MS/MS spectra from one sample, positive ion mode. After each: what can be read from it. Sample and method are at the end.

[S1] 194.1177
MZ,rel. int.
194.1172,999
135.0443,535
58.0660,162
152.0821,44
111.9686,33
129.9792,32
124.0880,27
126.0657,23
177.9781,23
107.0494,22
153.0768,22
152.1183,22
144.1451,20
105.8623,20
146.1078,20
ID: Likely formula C11H15NO2 ([M+H]+, ion C11H16NO2+). A better scan would help confirm this. Confidence 0.85. tR 421 s.
Candidates for C11H15NO2 [M+H]+, with the chance of each: 1,3-Benzodioxolylbutanamine, CCC(N)Cc1ccc2c(c1)OCO2 (0.09); CNC(C)Cc1cccc(C(=O)O)c1 (in silico) (0.05); other (0.86)
Peak assignments: 58.0660 C3H8N+; 107.0494 C7H7O+ (loss of C4H9NO); 135.0443 C8H7O2+ (loss of C3H9N); 194.1172 C11H16NO2+ precursor

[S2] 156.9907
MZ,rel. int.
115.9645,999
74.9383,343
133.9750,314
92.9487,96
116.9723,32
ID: Reads as inorganic or metal-containing ion. Confidence 0.80. tR 422 s.

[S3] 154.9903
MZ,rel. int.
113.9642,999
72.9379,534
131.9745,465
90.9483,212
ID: Reads as inorganic or metal-containing ion. Confidence 0.80. tR 423 s.

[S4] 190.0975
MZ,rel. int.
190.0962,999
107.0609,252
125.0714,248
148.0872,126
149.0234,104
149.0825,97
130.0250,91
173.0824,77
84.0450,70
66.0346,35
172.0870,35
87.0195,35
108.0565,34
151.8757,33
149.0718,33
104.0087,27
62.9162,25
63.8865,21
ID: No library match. Tentative formulas, best first: C10H12N3O+, score 0.93. Top candidate: [M+H]+ of C10H11N3O. Under C10H12N3O+: fragment formulas: 172.0870 C10H10N3+, 149.0718 C8H9N2O+, 148.0872 C8H10N3+, 125.0714 C6H9N2O+, 108.0565 C5H6N3+, 107.0609 C6H7N2+, 84.0450 C4H6NO+, 66.0346 C4H4N+. Precursor loses H2O to 172.0870, C2H2O to 148.0872. tR 423 s.

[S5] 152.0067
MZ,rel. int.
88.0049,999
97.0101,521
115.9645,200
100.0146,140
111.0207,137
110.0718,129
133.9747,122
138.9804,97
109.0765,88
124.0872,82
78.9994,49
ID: Best ion formula, uncertain: C3H3N3NaO3+. Another ion of the same compound would help confirm this. Much of the strong signal is not assigned to this ion. tR 428 s.

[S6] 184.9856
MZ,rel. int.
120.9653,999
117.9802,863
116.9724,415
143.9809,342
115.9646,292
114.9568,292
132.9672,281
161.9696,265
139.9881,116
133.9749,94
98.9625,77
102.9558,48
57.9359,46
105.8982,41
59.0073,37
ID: Reads as inorganic or metal-containing ion. Confidence 0.80. tR 436 s.

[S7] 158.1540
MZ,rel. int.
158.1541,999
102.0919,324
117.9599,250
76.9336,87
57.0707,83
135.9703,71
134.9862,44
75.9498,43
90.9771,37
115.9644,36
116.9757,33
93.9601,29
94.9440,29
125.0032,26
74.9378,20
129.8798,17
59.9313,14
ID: Likely formula C9H19NO ([M+H]+, ion C9H20NO+). tR 438 s.

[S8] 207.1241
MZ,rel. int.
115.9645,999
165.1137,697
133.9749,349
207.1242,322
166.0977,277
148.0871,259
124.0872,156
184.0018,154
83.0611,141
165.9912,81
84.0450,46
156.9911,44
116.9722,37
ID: Ion formula C10H15N4O+; adduct and structure open. Confidence 0.95. tR 439 s.
Peak assignments: 83.0611 C4H7N2+; 84.0450 C4H6NO+; 124.0872 C6H10N3+ (loss of C4H5NO); 148.0871 C8H10N3+ (loss of C2H5NO); 165.1137 C8H13N4+ (loss of C2H2O); 166.0977 C8H12N3O+ (loss of C2H3N); 207.1242 C10H15N4O+ precursor

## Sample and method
Mass spectrometer: Q Exactive
Sample metadata: method: C18 reverse phase, ESI positive, Q Exactive; run type: blank
Data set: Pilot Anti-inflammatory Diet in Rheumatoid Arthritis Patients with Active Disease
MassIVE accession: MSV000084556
